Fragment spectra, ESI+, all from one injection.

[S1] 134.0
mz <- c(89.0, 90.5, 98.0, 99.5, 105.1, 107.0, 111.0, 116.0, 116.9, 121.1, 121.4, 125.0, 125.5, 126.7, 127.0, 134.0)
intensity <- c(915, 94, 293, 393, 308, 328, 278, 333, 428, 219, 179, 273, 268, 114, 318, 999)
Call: Likely inorganic or metal-containing ion. A better scan would help confirm this. Eluted at 3.3 min.

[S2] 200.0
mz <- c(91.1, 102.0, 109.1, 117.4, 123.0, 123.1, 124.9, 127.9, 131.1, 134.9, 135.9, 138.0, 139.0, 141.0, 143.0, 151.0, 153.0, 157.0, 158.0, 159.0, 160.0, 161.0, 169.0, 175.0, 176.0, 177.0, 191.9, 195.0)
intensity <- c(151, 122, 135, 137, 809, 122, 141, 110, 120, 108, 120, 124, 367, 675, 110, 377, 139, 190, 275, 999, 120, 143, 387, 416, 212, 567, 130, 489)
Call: Best ion formula, uncertain: C4H11NO2PS2+. A better scan would help confirm this. Eluted at 3.3 min.

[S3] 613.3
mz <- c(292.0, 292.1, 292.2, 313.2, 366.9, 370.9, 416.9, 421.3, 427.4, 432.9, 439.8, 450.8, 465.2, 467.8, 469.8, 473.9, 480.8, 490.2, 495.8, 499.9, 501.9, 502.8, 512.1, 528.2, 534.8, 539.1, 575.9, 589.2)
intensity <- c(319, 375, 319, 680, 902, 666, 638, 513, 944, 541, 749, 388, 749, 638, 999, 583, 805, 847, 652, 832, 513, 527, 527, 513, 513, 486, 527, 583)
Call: The ion is C26H54NaO14+. This ion alone may not settle the call. Eluted at 3.4 min.

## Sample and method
Acquired on: maXis
Run details: run type: blank
Project: CF sinusitis samples
Keywords: cystic fibrosis, sinusitis, sputum
